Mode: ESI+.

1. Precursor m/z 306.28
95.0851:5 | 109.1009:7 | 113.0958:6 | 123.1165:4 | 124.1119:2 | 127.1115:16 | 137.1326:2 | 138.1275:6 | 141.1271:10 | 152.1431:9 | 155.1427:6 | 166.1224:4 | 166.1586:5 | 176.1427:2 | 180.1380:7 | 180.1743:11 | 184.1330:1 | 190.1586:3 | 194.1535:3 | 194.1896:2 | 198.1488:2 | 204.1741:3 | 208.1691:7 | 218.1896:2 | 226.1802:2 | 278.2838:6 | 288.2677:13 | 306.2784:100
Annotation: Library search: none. No confident formula. Small ions: 166.1586 C11H20N+, 166.1224 C10H16NO+, 155.1427 C10H19O+, 152.1431 C10H18N+, 141.1271 C9H17O+, 138.1275 C9H16N+, 137.1326 C10H17+, 127.1115 C8H15O+, 124.1119 C8H14N+, 123.1165 C9H15+, 113.0958 C7H13O+, 109.1009 C8H13+, 95.0851 C7H11+. Retention time: 21.8 min.

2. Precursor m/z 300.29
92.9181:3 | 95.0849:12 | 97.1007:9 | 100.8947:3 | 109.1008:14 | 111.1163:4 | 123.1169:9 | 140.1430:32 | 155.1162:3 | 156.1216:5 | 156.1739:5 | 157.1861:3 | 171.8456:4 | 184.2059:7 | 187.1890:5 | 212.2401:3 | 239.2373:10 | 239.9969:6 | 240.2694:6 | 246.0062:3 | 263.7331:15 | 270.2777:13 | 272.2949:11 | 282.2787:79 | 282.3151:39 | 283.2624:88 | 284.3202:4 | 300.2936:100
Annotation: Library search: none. No confident formula. Small ions: 156.1739 C10H22N+, 140.1430 C9H18N+, 97.1007 C7H13+, 95.0849 C7H11+. Retention time: 21.9 min.

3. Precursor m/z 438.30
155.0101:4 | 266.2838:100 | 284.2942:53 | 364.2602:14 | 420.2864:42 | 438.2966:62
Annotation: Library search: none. No confident formula. Retention time: 22.2 min.

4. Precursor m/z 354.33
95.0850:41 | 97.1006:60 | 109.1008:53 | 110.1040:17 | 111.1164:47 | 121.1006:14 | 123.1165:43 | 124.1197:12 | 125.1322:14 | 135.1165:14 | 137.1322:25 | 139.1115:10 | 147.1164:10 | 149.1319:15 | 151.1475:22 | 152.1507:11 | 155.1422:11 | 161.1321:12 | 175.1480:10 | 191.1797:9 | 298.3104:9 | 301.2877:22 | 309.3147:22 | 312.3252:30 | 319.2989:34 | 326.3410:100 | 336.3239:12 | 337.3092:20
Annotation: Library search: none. No confident formula. Small ions: 151.1475 C11H19+, 149.1319 C11H17+, 147.1164 C11H15+, 139.1115 C9H15O+, 137.1322 C10H17+, 135.1165 C10H15+, 125.1322 C9H17+, 123.1165 C9H15+, 121.1006 C9H13+, 111.1164 C8H15+, 109.1008 C8H13+, 97.1006 C7H13+, 95.0850 C7H11+. Retention time: 22.6 min.

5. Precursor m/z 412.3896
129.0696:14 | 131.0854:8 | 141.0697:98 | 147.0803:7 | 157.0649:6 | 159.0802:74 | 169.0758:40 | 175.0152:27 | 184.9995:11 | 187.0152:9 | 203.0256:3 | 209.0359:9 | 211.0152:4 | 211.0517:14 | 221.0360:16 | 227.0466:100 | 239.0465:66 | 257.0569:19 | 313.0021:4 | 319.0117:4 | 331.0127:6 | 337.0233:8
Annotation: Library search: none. No confident formula. Small ions: 141.0697 C11H9+, 131.0854 C10H11+, 129.0696 C10H9+. Retention time: 22.6 min.

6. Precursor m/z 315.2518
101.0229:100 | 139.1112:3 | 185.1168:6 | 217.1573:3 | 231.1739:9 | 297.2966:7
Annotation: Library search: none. No confident formula. Small ions: 101.0229 C4H5O3+. Retention time: 23.2 min.

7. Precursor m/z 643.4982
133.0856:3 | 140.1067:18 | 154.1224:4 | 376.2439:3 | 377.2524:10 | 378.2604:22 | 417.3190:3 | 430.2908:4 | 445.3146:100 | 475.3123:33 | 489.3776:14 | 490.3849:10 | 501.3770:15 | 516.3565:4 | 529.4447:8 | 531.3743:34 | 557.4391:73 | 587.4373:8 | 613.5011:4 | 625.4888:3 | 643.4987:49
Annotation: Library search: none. No confident formula. Small ions: 140.1067 C8H14NO+. Retention time: 23.5 min.

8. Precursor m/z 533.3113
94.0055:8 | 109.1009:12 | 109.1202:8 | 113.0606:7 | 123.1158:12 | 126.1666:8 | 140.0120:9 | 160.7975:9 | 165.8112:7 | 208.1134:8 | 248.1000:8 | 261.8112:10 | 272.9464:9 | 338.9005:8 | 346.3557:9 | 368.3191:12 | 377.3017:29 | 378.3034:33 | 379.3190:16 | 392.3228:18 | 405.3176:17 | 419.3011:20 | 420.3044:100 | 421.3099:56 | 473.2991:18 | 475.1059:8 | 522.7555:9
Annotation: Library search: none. No confident formula. Small ions: 123.1158 C9H15+, 109.1009 C8H13+. Retention time: 24.2 min.

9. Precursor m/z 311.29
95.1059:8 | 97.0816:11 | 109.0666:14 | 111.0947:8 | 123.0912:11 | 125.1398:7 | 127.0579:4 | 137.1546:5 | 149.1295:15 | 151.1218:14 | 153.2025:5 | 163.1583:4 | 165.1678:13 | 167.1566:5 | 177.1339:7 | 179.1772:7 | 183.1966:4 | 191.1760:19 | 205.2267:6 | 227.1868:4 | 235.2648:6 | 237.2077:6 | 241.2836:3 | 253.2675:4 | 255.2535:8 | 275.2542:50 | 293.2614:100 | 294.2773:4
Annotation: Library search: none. No confident formula. Retention time: 24.5 min.

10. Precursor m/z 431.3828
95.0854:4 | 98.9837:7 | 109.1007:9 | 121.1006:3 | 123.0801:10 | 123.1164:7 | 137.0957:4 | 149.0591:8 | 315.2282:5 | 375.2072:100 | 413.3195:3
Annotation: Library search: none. No confident formula. Small ions: 123.1164 C9H15+, 123.0801 C8H11O+, 109.1007 C8H13+. Retention time: 24.5 min.

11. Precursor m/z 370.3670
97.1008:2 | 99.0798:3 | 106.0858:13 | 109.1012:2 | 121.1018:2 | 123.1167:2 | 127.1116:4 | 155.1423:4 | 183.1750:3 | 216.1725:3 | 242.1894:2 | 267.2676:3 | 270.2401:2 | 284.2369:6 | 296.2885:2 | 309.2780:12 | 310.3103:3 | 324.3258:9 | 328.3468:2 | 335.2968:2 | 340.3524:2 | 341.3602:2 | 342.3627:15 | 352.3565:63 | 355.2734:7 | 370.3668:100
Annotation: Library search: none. No confident formula. Small ions: 155.1423 C10H19O+, 127.1116 C8H15O+, 106.0858 C4H12NO2+. Retention time: 24.6 min.

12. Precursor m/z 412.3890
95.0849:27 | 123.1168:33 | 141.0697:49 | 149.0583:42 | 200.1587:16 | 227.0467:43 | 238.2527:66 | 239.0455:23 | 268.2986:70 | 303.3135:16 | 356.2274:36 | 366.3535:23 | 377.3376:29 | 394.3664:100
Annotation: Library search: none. No confident formula. Small ions: 141.0697 C11H9+, 123.1168 C9H15+, 95.0849 C7H11+. Retention time: 24.8 min.

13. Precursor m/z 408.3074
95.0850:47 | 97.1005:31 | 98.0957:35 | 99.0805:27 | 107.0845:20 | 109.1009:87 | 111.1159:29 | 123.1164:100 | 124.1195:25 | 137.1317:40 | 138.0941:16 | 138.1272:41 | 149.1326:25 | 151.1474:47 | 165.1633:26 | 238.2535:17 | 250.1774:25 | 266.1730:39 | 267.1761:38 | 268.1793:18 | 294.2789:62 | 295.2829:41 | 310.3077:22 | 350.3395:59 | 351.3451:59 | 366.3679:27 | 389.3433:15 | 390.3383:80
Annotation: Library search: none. No confident formula. Small ions: 165.1633 C12H21+, 151.1474 C11H19+, 149.1326 C11H17+, 138.1272 C9H16N+, 137.1317 C10H17+, 123.1164 C9H15+, 111.1159 C8H15+, 109.1009 C8H13+, 107.0845 C8H11+, 99.0805 C6H11O+, 98.0957 C6H12N+, 97.1005 C7H13+, 95.0850 C7H11+. Retention time: 24.9 min.

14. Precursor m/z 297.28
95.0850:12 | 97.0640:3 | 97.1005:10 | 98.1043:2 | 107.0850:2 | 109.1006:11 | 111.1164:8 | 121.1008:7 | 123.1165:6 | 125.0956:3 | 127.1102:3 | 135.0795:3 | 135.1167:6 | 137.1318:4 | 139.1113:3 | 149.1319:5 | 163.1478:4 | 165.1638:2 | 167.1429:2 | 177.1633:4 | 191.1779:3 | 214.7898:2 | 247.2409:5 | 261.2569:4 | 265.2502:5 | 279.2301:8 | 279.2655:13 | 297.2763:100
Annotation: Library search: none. No confident formula. Small ions: 167.1429 C11H19O+, 165.1638 C12H21+, 139.1113 C9H15O+, 137.1318 C10H17+, 125.0956 C8H13O+, 123.1165 C9H15+, 111.1164 C8H15+, 109.1006 C8H13+, 97.1005 C7H13+, 95.0850 C7H11+. Retention time: 25.0 min.

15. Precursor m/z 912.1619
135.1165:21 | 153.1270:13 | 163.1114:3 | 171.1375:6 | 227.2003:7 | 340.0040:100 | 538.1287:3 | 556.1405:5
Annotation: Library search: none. No confident formula. Small ions: 171.1375 C10H19O2+, 153.1270 C10H17O+, 135.1165 C10H15+. Retention time: 25.1 min.

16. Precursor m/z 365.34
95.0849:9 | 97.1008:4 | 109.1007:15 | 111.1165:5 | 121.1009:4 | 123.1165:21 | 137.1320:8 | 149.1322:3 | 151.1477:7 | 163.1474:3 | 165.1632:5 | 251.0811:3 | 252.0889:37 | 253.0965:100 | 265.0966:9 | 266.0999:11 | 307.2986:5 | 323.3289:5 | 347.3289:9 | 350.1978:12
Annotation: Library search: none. No confident formula. Small ions: 151.1477 C11H19+, 137.1320 C10H17+, 123.1165 C9H15+, 109.1007 C8H13+, 95.0849 C7H11+. Retention time: 25.3 min.

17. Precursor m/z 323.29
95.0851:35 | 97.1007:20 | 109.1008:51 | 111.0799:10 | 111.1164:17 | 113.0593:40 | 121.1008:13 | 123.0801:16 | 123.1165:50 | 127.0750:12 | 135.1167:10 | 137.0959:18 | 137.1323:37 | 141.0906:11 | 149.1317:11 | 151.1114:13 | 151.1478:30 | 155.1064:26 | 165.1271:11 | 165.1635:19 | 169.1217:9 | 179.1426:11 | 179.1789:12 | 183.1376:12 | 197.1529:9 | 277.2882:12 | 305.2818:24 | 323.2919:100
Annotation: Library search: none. No confident formula. Small ions: 123.1165 C9H15+, 123.0801 C8H11O+, 121.1008 C9H13+, 113.0593 C6H9O2+, 111.1164 C8H15+, 111.0799 C7H11O+, 109.1008 C8H13+, 97.1007 C7H13+, 95.0851 C7H11+. Retention time: 25.5 min.

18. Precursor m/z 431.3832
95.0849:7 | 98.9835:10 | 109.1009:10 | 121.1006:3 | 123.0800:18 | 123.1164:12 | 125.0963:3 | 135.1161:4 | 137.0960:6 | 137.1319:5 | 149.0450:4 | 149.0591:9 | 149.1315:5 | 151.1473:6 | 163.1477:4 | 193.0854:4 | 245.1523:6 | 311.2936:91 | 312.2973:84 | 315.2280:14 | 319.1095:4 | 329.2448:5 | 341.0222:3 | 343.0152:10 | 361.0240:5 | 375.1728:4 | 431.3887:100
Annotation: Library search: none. No confident formula. Small ions: 151.1473 C11H19+, 149.1315 C11H17+, 137.1319 C10H17+, 137.0960 C9H13O+, 123.1164 C9H15+, 123.0800 C8H11O+, 109.1009 C8H13+, 95.0849 C7H11+. Retention time: 25.6 min.

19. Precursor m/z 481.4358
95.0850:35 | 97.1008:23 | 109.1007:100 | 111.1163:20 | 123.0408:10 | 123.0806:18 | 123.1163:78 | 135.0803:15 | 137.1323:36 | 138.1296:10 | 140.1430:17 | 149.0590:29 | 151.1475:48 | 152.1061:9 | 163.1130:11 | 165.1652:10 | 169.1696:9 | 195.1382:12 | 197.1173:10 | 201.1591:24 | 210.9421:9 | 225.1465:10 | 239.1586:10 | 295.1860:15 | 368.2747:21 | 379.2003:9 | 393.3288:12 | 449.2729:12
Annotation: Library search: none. No confident formula. Small ions: 169.1696 C10H21N2+, 151.1475 C11H19+, 140.1430 C9H18N+, 137.1323 C10H17+, 135.0803 C9H11O+, 123.1163 C9H15+, 123.0806 C8H11O+, 111.1163 C8H15+, 109.1007 C8H13+, 97.1008 C7H13+, 95.0850 C7H11+. Retention time: 26.0 min.

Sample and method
Sample origin: Homo sapiens
Acquired on: LTQ Orbitrap Velos
Preparation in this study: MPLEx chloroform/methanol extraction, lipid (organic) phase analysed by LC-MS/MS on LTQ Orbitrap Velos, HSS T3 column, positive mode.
This injection: method: lipidomics, positive mode, HSS T3 column, LTQ Orbitrap Velos; extract: MPLEx chloroform phase (lipids); time: 48 h; treatment: mock infection; material: primary human microvascular endothelial cells
Dataset: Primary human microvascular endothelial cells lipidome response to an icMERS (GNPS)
